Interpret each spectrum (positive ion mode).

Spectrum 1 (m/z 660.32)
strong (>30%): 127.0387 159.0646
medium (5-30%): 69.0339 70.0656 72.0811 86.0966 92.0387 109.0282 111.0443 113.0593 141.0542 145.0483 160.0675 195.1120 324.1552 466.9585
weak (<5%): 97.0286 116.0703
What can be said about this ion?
Fragments with one fitting formula: 111.0443 C6H7O2+, 86.0966 C5H12N+, 72.0811 C4H10N+, 70.0656 C4H8N+, 69.0339 C4H5O+. Possible markers: 70.0656 (proline immonium). Elutes at 8.2 min.

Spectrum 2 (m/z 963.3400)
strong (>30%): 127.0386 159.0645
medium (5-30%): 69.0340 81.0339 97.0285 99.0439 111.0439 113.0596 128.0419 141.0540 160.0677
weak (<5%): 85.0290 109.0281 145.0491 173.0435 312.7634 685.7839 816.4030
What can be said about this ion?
Fragments with one fitting formula: 97.0285 C5H5O2+, 81.0339 C5H5O+, 69.0340 C4H5O+. Elutes at 8.1 min.

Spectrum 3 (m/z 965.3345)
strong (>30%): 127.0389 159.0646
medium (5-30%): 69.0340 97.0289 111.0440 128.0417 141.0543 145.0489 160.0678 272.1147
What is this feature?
Fragments with one fitting formula: 97.0289 C5H5O2+, 69.0340 C4H5O+. Elutes at 8.1 min.

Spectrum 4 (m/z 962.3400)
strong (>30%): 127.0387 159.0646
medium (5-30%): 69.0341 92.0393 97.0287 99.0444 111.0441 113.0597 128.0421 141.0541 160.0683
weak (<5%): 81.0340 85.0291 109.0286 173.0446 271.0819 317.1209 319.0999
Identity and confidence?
Fragments with one fitting formula: 99.0444 C5H7O2+, 97.0287 C5H5O2+, 69.0341 C4H5O+. Elutes at 8.0 min.

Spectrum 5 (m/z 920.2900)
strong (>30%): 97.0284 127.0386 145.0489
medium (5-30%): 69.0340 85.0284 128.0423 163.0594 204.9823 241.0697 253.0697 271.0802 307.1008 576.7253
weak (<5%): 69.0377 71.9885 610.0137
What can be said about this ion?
Fragments with one fitting formula: 85.0284 C4H5O2+, 69.0340 C4H5O+. Elutes at 7.6 min.

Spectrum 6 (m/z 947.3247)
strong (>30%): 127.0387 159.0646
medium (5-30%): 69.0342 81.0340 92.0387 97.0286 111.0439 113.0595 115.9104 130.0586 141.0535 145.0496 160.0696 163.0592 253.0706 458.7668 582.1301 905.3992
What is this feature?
Fragments with one fitting formula: 97.0286 C5H5O2+, 81.0340 C5H5O+, 69.0342 C4H5O+. Elutes at 7.9 min.

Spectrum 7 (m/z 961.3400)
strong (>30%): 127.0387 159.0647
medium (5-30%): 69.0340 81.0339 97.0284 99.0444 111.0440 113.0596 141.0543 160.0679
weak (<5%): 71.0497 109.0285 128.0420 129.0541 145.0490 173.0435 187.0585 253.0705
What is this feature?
Fragments with one fitting formula: 99.0444 C5H7O2+, 81.0339 C5H5O+, 69.0340 C4H5O+. Elutes at 8.1 min.

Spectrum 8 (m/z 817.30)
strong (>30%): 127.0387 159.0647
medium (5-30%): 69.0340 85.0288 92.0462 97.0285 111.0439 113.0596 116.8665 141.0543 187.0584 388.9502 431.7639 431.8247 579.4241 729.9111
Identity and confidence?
Fragments with one fitting formula: 97.0285 C5H5O2+, 85.0288 C4H5O2+, 69.0340 C4H5O+. Elutes at 8.1 min.

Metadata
Species: Nostoc punctiforme
Mass spectrometer: Q Exactive
Preparation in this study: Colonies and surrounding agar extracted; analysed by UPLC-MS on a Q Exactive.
Strain: ATCC 29133 (PCC 73102)
Genotype: wild type
Extract: agar surrounding colonies
Dataset: Nostoc punctiforme ATCC 29133
